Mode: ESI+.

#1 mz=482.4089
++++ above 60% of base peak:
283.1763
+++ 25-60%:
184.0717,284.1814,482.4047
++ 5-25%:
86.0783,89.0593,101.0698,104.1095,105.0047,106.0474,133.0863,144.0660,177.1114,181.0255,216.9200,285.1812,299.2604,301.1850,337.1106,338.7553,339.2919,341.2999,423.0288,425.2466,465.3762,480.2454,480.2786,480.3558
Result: By mass alone: 144.0660 C6H10NO3+, 101.0698 C4H9N2O+, 89.0593 C4H9O2+. tR 404 s.

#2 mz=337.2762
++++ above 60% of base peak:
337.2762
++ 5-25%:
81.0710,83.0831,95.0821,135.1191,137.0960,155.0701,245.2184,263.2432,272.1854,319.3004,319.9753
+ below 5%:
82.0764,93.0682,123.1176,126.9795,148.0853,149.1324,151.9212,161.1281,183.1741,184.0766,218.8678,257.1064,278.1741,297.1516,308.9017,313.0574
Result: The ion is C21H37O3+. A better scan would help confirm this. tR 400 s.

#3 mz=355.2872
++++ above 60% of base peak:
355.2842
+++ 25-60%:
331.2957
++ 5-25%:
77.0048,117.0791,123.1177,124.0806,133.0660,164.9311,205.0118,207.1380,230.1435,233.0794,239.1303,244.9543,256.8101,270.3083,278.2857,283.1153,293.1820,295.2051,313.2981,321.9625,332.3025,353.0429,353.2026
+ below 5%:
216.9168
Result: Tentative composition C21H39O4+. A better scan would help confirm this. tR 395 s.

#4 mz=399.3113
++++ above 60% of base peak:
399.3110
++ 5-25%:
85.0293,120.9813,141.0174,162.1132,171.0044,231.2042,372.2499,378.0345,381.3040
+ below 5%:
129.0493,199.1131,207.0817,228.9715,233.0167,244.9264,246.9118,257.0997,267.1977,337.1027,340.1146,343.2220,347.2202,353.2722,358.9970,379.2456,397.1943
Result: Tentative composition C21H44NaO5+. This ion alone may not settle the call. tR 392 s.

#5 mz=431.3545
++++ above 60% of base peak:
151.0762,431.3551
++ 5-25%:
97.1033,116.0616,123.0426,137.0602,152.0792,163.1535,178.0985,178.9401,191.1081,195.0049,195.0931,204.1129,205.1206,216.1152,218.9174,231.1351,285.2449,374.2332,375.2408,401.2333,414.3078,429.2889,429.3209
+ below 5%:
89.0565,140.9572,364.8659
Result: Tentative composition C28H47O3+. A better scan would help confirm this. tR 398 s.
Annotated peaks: 137.0602 C8H9O2+ | 151.0762 C9H11O2+ | 191.1081 C12H15O2+ | 285.2449 C17H33O3+ | 431.3551 C28H47O3+ (precursor)

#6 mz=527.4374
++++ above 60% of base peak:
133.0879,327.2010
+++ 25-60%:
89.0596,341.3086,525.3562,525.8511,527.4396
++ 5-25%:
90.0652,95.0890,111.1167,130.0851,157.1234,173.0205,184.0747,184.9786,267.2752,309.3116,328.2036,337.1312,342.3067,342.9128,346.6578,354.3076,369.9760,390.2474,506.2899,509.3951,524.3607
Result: By mass alone: 157.1234 C9H17O2+, 111.1167 C8H15+, 89.0596 C4H9O2+. tR 402 s.

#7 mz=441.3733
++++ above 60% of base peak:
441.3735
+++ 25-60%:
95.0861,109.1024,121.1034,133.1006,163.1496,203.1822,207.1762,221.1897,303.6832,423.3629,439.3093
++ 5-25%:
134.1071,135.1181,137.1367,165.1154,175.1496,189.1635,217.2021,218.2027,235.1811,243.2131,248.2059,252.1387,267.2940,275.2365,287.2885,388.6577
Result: The ion is C30H49O2+. Some main peaks are unassigned, so the spectrum may be mixed. tR 391 s.

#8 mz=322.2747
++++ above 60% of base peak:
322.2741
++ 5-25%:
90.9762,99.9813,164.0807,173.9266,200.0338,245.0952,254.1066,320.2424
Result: Tentative composition C18H37NNaO2+. This ion alone may not settle the call. tR 398 s.

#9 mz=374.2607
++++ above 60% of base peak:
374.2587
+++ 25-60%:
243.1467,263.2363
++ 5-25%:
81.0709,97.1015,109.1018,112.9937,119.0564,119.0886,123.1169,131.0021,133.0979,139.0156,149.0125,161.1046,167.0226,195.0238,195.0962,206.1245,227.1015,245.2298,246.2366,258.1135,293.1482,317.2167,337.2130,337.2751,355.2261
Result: By mass alone: 123.1169 C9H15+, 109.1018 C8H13+, 97.1015 C7H13+, 81.0709 C6H9+. tR 400 s.

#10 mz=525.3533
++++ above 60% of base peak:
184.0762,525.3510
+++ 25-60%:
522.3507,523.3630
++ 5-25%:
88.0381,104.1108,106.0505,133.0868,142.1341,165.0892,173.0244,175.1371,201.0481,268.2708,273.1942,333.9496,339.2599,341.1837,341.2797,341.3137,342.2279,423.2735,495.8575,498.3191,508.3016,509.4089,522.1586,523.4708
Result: By mass alone: 106.0505 C3H8NO3+, 88.0381 C3H6NO2+. tR 398 s.

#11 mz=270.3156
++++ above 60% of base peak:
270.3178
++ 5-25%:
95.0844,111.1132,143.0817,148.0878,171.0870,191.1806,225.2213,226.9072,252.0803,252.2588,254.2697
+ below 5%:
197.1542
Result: Tentative composition C18H40N+. tR 392 s.

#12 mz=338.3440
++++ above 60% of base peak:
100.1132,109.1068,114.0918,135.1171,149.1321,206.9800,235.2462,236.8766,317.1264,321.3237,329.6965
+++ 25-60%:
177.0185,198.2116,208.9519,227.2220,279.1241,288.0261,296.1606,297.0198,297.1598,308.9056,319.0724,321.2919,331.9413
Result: Tentative composition C22H44NO+. A better scan would help confirm this. tR 420 s.

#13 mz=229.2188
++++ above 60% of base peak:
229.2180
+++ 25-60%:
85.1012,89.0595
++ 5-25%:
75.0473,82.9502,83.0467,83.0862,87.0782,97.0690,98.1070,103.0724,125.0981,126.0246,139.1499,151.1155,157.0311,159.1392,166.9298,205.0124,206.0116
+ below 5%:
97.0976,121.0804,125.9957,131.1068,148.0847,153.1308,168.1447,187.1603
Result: By mass alone: 159.1392 C9H19O2+, 83.0862 C6H11+. tR 410 s.

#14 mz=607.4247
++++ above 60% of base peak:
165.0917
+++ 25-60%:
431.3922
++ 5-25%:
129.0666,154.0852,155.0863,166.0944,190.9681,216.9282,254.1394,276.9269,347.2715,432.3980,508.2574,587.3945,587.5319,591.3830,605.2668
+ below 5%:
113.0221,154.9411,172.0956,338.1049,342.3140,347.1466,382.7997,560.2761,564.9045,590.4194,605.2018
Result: Tentative composition C35H59O8+. A better scan would help confirm this. tR 414 s.
Annotated peaks: 113.0221 C5H5O3+ | 155.0863 C12H11+ | 165.0917 C10H13O2+

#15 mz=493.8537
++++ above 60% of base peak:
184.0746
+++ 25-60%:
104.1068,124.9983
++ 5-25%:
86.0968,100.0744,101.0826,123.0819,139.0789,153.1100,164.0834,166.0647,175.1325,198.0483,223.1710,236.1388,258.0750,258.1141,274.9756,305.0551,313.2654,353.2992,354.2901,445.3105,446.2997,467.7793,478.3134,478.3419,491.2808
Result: By mass alone: 104.1068 C5H14NO+, 86.0968 C5H12N+. tR 386 s.

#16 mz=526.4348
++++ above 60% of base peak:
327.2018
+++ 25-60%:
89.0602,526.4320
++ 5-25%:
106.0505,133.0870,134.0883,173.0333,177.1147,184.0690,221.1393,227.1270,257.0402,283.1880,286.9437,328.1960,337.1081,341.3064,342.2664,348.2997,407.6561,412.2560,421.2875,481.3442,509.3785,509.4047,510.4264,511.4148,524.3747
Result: By mass alone: 106.0505 C3H8NO3+, 89.0602 C4H9O2+. tR 403 s.

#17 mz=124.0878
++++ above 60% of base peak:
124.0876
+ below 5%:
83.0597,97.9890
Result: Tentative composition C6H10N3+. A better scan would help confirm this. tR 393 s.
Annotated peaks: 83.0597 C4H7N2+ | 124.0876 C6H10N3+ (precursor)

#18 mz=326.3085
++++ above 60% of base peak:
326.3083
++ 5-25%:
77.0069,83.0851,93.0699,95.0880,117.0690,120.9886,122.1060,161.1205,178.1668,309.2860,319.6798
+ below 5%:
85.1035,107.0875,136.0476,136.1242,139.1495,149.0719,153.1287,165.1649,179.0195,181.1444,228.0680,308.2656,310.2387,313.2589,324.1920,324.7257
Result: Tentative composition C20H40NO2+. A better scan would help confirm this. tR 408 s.

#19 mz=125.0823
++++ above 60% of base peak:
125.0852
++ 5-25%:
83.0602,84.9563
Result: C5H9N4+; most likely C5H8N4 as [M+H]+. No structure assigned. tR 389 s.

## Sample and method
Organism or sample type: Homo sapiens
MS platform: impact
Preparation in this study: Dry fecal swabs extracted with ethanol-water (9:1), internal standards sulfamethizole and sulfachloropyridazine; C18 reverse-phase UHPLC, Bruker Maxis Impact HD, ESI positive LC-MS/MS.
Sample: time: day 24; method: C18 reverse phase, ESI positive, Maxis Impact HD; extract: ethanol-water (9:1); clinical group: healthy; material: feces
Project: Malawi Legume Study
